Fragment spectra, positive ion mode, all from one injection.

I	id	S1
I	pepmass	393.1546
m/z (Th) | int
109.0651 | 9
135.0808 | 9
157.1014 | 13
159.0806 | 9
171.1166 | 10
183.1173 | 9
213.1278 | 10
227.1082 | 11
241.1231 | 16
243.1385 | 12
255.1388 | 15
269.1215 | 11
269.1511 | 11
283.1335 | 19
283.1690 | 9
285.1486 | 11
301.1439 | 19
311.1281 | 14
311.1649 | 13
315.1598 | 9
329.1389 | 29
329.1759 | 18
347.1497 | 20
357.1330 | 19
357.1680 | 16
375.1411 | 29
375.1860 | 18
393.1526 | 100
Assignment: The ion is C20H25O8+. It comes off at 347 s.
Peaks:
- 393.1526: precursor
- 357.1330: C20H21O6+ (2 H2O lost)
- 347.1497: C19H23O6+ (CH2O2 lost)
- 329.1389: C19H21O5+ (CH2O2 + H2O lost)
- 315.1598: C19H23O4+ (CH2O4 lost)
- 311.1281: C19H19O4+ (CH6O4 lost)
- 301.1439: C18H21O4+ (C2H4O4 lost)
- 285.1486: C18H21O3+
- 283.1335: C18H19O3+
- 255.1388: C17H19O2+
- 243.1385: C16H19O2+
- 241.1231: C16H17O2+
- 213.1278: C15H17O+
- 183.1173: C14H15+
- 171.1166: C13H15+
- 159.0806: C11H11O+
- 157.1014: C12H13+
- 135.0808: C9H11O+
- 109.0651: C7H9O+

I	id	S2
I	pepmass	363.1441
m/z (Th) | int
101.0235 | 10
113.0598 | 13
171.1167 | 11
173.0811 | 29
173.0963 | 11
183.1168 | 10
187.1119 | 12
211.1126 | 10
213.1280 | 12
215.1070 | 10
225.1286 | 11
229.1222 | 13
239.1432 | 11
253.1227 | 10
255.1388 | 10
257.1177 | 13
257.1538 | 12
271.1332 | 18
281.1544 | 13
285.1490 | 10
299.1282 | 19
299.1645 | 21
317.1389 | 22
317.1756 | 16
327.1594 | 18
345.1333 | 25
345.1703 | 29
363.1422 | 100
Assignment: C19H23O7+; most likely C19H22O7 as [M+H]+. No structure assigned. It comes off at 343 s.
Peaks:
- 363.1422: precursor
- 345.1333: C19H21O6+ (H2O lost)
- 317.1389: C18H21O5+ (CH2O2 lost)
- 299.1282: C18H19O4+ (CH2O2 + H2O lost)
- 285.1490: C18H21O3+ (CH2O4 lost)
- 271.1332: C17H19O3+ (C2H4O4 lost)
- 257.1538: C17H21O2+
- 257.1177: C16H17O3+
- 255.1388: C17H19O2+
- 253.1227: C17H17O2+
- 239.1432: C17H19O+
- 229.1222: C15H17O2+
- 225.1286: C16H17O+
- 215.1070: C14H15O2+
- 213.1280: C15H17O+
- 211.1126: C15H15O+
- 187.1119: C13H15O+
- 183.1168: C14H15+
- 173.0963: C12H13O+
- 173.0811: C8H13O4+
- 171.1167: C13H15+
- 113.0598: C6H9O2+
- 101.0235: C4H5O3+

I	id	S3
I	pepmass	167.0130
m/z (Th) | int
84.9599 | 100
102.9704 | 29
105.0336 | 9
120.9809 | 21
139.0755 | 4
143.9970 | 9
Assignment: Likely inorganic or metal-containing ion. It comes off at 345 s.

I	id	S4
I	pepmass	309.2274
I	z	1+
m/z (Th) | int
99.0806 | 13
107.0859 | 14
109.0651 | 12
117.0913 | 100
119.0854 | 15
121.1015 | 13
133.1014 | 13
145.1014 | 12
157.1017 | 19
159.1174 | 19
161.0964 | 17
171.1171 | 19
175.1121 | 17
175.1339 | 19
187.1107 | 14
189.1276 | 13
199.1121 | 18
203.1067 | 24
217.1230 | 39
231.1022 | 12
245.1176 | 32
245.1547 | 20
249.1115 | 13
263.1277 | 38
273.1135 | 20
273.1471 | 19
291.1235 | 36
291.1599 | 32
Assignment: C15H33O6+; most likely C15H32O6 as [M+H]+. No structure assigned. It comes off at 337 s.

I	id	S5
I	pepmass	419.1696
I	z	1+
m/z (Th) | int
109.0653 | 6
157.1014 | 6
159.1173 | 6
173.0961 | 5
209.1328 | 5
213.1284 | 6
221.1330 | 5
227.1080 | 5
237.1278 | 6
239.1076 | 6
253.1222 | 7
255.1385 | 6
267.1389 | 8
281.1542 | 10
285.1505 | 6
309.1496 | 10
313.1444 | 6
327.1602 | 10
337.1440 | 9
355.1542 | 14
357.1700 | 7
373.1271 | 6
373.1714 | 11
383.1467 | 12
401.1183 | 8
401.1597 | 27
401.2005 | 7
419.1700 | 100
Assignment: The ion is C22H27O8+. A better scan would help confirm this. It comes off at 324 s.
Peaks:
- 419.1700: precursor
- 401.1597: C22H25O7+ (H2O lost)
- 357.1700: C21H25O5+ (CH2O3 lost)
- 355.1542: C21H23O5+ (CH2O2 + H2O lost)
- 337.1440: C21H21O4+ (CH6O4 lost)
- 327.1602: C20H23O4+ (C2H4O4 lost)
- 313.1444: C19H21O4+
- 309.1496: C20H21O3+
- 281.1542: C19H21O2+
- 267.1389: C18H19O2+
- 255.1385: C17H19O2+
- 253.1222: C17H17O2+
- 239.1076: C16H15O2+
- 237.1278: C17H17O+
- 227.1080: C15H15O2+
- 221.1330: C17H17+
- 213.1284: C15H17O+
- 209.1328: C16H17+
- 173.0961: C12H13O+
- 159.1173: C12H15+
- 157.1014: C12H13+
- 109.0653: C7H9O+

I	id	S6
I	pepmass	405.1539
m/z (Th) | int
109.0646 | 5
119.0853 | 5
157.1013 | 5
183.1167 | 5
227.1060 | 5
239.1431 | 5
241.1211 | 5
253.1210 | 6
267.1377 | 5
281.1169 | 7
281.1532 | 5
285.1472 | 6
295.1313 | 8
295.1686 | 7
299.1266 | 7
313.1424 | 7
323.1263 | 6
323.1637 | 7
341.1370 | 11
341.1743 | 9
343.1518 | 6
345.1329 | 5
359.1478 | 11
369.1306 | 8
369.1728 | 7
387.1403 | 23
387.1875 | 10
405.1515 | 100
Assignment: Reads as calcium adduct ion (CaC15H29N2O8+). It comes off at 323 s.

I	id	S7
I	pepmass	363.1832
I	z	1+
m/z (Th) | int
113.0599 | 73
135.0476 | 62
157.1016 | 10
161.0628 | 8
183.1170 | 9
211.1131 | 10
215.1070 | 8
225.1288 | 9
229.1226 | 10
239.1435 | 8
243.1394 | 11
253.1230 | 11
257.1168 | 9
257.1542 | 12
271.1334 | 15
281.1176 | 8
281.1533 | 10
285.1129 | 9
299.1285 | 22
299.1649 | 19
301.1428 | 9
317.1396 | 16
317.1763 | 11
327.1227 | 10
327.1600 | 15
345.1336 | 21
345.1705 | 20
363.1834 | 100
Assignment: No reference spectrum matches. Formula: undetermined. Fragments with one fitting formula: 157.1016 C12H13+, 113.0599 C6H9O2+. It comes off at 333 s.

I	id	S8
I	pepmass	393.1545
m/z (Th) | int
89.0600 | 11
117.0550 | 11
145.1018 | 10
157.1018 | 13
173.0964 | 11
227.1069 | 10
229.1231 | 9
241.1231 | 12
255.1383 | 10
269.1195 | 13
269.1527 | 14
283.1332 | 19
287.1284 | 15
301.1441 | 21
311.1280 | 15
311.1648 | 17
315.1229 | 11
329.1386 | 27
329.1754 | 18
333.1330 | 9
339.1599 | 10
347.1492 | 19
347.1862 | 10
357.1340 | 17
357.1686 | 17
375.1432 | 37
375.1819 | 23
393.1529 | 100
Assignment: C20H25O8+; most likely C20H24O8 as [M+H]+. No structure assigned. It comes off at 341 s.
Peaks:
- 393.1529: precursor
- 357.1340: C20H21O6+ (2 H2O lost)
- 347.1492: C19H23O6+ (CH2O2 lost)
- 333.1330: C18H21O6+ (C2H4O2 lost)
- 329.1386: C19H21O5+ (CH2O2 + H2O lost)
- 315.1229: C18H19O5+ (C2H6O3 lost)
- 311.1280: C19H19O4+ (CH6O4 lost)
- 301.1441: C18H21O4+ (C2H4O4 lost)
- 287.1284: C17H19O4+
- 283.1332: C18H19O3+
- 255.1383: C17H19O2+
- 241.1231: C16H17O2+
- 229.1231: C15H17O2+
- 227.1069: C15H15O2+
- 173.0964: C12H13O+
- 157.1018: C12H13+
- 145.1018: C11H13+
- 117.0550: C5H9O3+
- 89.0600: C4H9O2+

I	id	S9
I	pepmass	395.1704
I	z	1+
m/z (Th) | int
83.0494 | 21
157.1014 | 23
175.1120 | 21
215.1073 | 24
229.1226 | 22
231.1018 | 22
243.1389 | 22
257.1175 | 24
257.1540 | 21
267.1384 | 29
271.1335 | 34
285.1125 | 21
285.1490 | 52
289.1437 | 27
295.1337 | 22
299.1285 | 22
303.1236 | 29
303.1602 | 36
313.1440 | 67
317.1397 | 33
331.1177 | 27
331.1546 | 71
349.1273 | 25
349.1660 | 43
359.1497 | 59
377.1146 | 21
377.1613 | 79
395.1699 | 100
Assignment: C20H27O8+; most likely C20H26O8 as [M+H]+. No structure assigned. It comes off at 327 s.
Peaks:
- 395.1699: precursor
- 359.1497: C20H23O6+ (2 H2O lost)
- 349.1660: C19H25O6+ (CH2O2 lost)
- 331.1546: C19H23O5+ (CH2O2 + H2O lost)
- 331.1177: C18H19O6+ (C2H8O2 lost)
- 317.1397: C18H21O5+ (C2H6O3 lost)
- 313.1440: C19H21O4+ (CH6O4 lost)
- 303.1602: C18H23O4+ (C2H4O4 lost)
- 303.1236: C17H19O5+ (C3H8O3 lost)
- 299.1285: C18H19O4+ (C2H8O4 lost)
- 295.1337: C19H19O3+
- 289.1437: C17H21O4+
- 285.1490: C18H21O3+
- 285.1125: C17H17O4+
- 271.1335: C17H19O3+
- 267.1384: C18H19O2+
- 257.1540: C17H21O2+
- 257.1175: C16H17O3+
- 243.1389: C16H19O2+
- 231.1018: C14H15O3+
- 229.1226: C15H17O2+
- 215.1073: C14H15O2+
- 175.1120: C12H15O+
- 157.1014: C12H13+
- 83.0494: C5H7O+

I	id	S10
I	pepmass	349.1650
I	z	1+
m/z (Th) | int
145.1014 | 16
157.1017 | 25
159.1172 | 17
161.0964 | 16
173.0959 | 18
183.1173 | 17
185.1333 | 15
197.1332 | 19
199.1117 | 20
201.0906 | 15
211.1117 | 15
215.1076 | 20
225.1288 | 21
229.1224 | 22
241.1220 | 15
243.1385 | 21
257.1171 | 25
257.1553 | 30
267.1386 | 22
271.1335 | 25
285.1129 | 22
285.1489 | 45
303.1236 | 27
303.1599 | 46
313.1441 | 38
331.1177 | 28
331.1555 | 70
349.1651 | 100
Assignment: C19H25O6+; most likely C19H24O6 as [M+H]+. No structure assigned. It comes off at 338 s.
Peaks:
- 349.1651: precursor
- 313.1441: C19H21O4+ (2 H2O lost)
- 303.1599: C18H23O4+ (CH2O2 lost)
- 303.1236: C17H19O5+ (C2H6O lost)
- 285.1489: C18H21O3+ (CH2O2 + H2O lost)
- 285.1129: C17H17O4+ (C2H8O2 lost)
- 271.1335: C17H19O3+ (C2H6O3 lost)
- 267.1386: C18H19O2+ (CH6O4 lost)
- 257.1171: C16H17O3+ (C3H8O3 lost)
- 243.1385: C16H19O2+
- 241.1220: C16H17O2+
- 229.1224: C15H17O2+
- 215.1076: C14H15O2+
- 211.1117: C15H15O+
- 201.0906: C13H13O2+
- 199.1117: C14H15O+
- 197.1332: C15H17+
- 185.1333: C14H17+
- 183.1173: C14H15+
- 173.0959: C12H13O+
- 161.0964: C11H13O+
- 159.1172: C12H15+
- 157.1017: C12H13+
- 145.1014: C11H13+

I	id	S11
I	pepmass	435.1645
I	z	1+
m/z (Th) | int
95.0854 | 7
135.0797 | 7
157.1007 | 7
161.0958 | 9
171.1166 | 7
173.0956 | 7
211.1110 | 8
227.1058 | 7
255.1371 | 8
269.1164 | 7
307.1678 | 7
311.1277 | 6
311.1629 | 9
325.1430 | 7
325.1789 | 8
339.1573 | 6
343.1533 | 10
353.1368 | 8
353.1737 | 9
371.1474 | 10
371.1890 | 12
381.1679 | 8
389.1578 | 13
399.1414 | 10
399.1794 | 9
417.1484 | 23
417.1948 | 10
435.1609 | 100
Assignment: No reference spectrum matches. Formula: undetermined. Fragments with one fitting formula: 171.1166 C13H15+, 161.0958 C11H13O+, 95.0854 C7H11+. It comes off at 344 s.

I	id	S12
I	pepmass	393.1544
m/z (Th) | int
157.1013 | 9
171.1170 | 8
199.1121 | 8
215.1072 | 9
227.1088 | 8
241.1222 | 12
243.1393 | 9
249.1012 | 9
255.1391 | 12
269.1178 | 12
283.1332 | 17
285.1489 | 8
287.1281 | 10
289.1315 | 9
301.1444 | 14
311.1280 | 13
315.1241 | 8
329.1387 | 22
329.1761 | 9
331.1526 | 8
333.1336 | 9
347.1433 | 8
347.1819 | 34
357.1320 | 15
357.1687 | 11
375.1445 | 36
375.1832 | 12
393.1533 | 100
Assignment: C20H25O8+; most likely C20H24O8 as [M+H]+. No structure assigned. It comes off at 328 s.
Peaks:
- 393.1533: precursor
- 375.1445: C20H23O7+ (H2O lost)
- 333.1336: C18H21O6+ (C2H4O2 lost)
- 329.1387: C19H21O5+ (CH2O2 + H2O lost)
- 315.1241: C18H19O5+ (C2H6O3 lost)
- 311.1280: C19H19O4+ (CH6O4 lost)
- 301.1444: C18H21O4+ (C2H4O4 lost)
- 287.1281: C17H19O4+
- 285.1489: C18H21O3+
- 283.1332: C18H19O3+
- 269.1178: C17H17O3+
- 255.1391: C17H19O2+
- 243.1393: C16H19O2+
- 241.1222: C16H17O2+
- 215.1072: C14H15O2+
- 199.1121: C14H15O+
- 171.1170: C13H15+
- 157.1013: C12H13+
Possible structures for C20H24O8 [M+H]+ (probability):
- CC1C(=O)OC2CC34C5CC(C(C)(C)C)C36CC(=O)OC6OC4(C(=O)O5)C21O: 15%
- CC1C(=O)OC2CC34C5CC(C(C)(C)C)C36C(OC(=O)C6O)OC4(C(=O)O5)C21: 6%
- CC1C(C)C23C(OC(=O)C2O)OC24C(=O)OC1C32C(C)C1OC(=O)C(C)C14C: 5%
- CC1C(=O)OC2C1C13OC4OC(=O)CC45C(C(C)(C)C)CC(OC1=O)C35C2O: 4%
- other: 70%

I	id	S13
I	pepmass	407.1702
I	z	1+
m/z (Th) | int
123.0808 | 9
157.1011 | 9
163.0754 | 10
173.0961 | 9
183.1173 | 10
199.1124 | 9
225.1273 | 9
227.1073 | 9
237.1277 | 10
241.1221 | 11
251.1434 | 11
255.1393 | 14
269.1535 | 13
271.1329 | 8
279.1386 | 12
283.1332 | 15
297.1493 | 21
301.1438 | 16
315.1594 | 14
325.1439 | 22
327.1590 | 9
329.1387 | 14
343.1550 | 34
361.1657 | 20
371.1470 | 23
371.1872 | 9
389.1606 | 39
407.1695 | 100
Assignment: C21H27O8+; most likely C21H26O8 as [M+H]+. No structure assigned. It comes off at 338 s.
Peaks:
- 407.1695: precursor
- 389.1606: C21H25O7+ (H2O lost)
- 361.1657: C20H25O6+ (CH2O2 lost)
- 343.1550: C20H23O5+ (CH2O2 + H2O lost)
- 329.1387: C19H21O5+ (C2H6O3 lost)
- 327.1590: C20H23O4+ (CH4O4 lost)
- 325.1439: C20H21O4+ (CH6O4 lost)
- 315.1594: C19H23O4+ (C2H4O4 lost)
- 301.1438: C18H21O4+
- 297.1493: C19H21O3+
- 283.1332: C18H19O3+
- 279.1386: C19H19O2+
- 271.1329: C17H19O3+
- 269.1535: C18H21O2+
- 251.1434: C18H19O+
- 241.1221: C16H17O2+
- 237.1277: C17H17O+
- 227.1073: C15H15O2+
- 225.1273: C16H17O+
- 199.1124: C14H15O+
- 183.1173: C14H15+
- 173.0961: C12H13O+
- 163.0754: C10H11O2+
- 157.1011: C12H13+
- 123.0808: C8H11O+

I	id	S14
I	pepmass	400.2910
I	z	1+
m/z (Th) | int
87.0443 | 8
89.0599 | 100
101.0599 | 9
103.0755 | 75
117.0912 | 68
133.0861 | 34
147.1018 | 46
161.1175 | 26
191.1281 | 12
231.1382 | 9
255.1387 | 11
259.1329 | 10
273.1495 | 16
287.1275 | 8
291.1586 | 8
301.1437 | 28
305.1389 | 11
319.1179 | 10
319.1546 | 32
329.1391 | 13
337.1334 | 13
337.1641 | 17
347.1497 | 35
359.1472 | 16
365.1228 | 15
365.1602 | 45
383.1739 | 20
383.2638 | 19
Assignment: Ion formula probably C18H42NO8+. This spectrum alone may not be enough to confirm it. It comes off at 335 s.
Peaks:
- 383.2638: C18H39O8+ (NH3 lost)
- 191.1281: C9H19O4+
- 161.1175: C8H17O3+
- 147.1018: C7H15O3+
- 133.0861: C6H13O3+
- 117.0912: C6H13O2+
- 103.0755: C5H11O2+
- 101.0599: C5H9O2+
- 89.0599: C4H9O2+
- 87.0443: C4H7O2+

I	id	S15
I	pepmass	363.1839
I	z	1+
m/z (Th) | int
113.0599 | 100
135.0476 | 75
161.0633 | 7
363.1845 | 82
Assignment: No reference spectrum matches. Candidate ion formulas, none certain: C17H31O6S+ (score 0.32, explains 74%). Fragments with one fitting formula: 113.0599 C6H9O2+. It comes off at 327 s.

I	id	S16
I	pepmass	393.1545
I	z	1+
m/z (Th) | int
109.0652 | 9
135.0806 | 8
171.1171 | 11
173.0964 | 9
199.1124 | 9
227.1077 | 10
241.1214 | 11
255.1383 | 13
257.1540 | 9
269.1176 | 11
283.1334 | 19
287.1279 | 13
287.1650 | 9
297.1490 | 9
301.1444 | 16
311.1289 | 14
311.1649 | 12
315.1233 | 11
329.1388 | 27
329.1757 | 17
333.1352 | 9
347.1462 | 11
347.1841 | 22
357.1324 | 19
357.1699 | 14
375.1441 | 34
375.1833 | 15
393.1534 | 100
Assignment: C20H25O8+; most likely C20H24O8 as [M+H]+. No structure assigned. It comes off at 334 s.
Peaks:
- 393.1534: precursor
- 375.1441: C20H23O7+ (H2O lost)
- 329.1388: C19H21O5+ (CH2O2 + H2O lost)
- 315.1233: C18H19O5+ (C2H6O3 lost)
- 311.1289: C19H19O4+ (CH6O4 lost)
- 301.1444: C18H21O4+ (C2H4O4 lost)
- 297.1490: C19H21O3+ (CH4O5 lost)
- 287.1650: C18H23O3+
- 287.1279: C17H19O4+
- 283.1334: C18H19O3+
- 269.1176: C17H17O3+
- 257.1540: C17H21O2+
- 255.1383: C17H19O2+
- 227.1077: C15H15O2+
- 199.1124: C14H15O+
- 173.0964: C12H13O+
- 171.1171: C13H15+
- 135.0806: C9H11O+
- 109.0652: C7H9O+
Possible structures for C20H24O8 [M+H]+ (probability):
- CC1C(=O)OC2CC34C5CC(C(C)(C)C)C36CC(=O)OC6OC4(C(=O)O5)C21O: 7%
- CC1C(=O)OC2C1C13OC4OC(=O)CC45C(C(C)(C)C)CC(OC1=O)C35C2O: 4%
- CC1=CC(=O)C(O)C2(C)C1CC1OC(=O)C(C)C(CC(=O)O)C13COC(=O)C23: 3%
- CC1C(C)C23C(OC(=O)C2O)OC24C(=O)OC1C32C(C)C1OC(=O)C(C)C14C: 3%
- other: 83%

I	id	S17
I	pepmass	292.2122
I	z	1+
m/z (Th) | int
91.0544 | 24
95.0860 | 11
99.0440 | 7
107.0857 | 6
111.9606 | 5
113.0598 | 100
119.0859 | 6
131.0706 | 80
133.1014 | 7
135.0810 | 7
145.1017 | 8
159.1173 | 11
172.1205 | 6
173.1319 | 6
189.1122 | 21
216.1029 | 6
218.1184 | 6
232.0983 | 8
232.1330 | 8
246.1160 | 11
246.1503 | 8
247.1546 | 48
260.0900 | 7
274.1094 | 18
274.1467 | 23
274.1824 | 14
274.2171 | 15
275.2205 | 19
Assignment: C14H30NO5+; most likely C14H26O5 as [M+NH4]+. No structure assigned. It comes off at 345 s.
Peaks:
- 247.1546: C12H23O5+ (C2H7N lost)
- 189.1122: C9H17O4+
- 173.1319: C13H17+
- 159.1173: C12H15+
- 145.1017: C11H13+
- 135.0810: C9H11O+
- 133.1014: C10H13+
- 131.0706: C6H11O3+
- 119.0859: C9H11+
- 113.0598: C6H9O2+
- 107.0857: C8H11+
- 99.0440: C5H7O2+
- 95.0860: C7H11+
- 91.0544: C7H7+

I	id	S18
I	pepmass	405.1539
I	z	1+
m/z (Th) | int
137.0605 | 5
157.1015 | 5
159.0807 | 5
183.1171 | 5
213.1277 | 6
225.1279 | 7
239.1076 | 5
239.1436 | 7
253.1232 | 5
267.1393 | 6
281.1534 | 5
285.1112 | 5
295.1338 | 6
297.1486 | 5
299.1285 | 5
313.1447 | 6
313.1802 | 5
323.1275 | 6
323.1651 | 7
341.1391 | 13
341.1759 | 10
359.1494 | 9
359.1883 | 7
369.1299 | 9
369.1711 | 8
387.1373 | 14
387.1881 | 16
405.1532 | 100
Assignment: Reads as calcium adduct ion (CaC15H29N2O8+). It comes off at 339 s.

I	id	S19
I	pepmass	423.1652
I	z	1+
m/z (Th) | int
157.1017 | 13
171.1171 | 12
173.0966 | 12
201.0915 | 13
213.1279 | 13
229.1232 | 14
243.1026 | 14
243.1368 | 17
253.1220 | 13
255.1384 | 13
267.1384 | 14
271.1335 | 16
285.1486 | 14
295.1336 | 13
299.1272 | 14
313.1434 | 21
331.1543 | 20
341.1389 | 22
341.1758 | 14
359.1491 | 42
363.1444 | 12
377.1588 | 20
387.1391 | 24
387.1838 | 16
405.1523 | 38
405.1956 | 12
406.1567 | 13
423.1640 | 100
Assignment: C21H27O9+; most likely C21H26O9 as [M+H]+. No structure assigned. It comes off at 325 s.
Peaks:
- 423.1640: precursor
- 363.1444: C19H23O7+ (C2H4O2 lost)
- 359.1491: C20H23O6+ (CH2O2 + H2O lost)
- 341.1389: C20H21O5+ (CH6O4 lost)
- 331.1543: C19H23O5+ (C2H4O4 lost)
- 313.1434: C19H21O4+
- 299.1272: C18H19O4+
- 295.1336: C19H19O3+
- 285.1486: C18H21O3+
- 271.1335: C17H19O3+
- 267.1384: C18H19O2+
- 255.1384: C17H19O2+
- 253.1220: C17H17O2+
- 243.1026: C15H15O3+
- 229.1232: C15H17O2+
- 213.1279: C15H17O+
- 201.0915: C13H13O2+
- 173.0966: C12H13O+
- 171.1171: C13H15+
- 157.1017: C12H13+

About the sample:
Source given for the study: environmental samples
Instrument: Q Exactive
Material: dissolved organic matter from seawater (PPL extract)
Extract: solid phase extraction (PPL), methanol
Method: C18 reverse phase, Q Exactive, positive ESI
Project: Lab ETNP 2017 and 2018
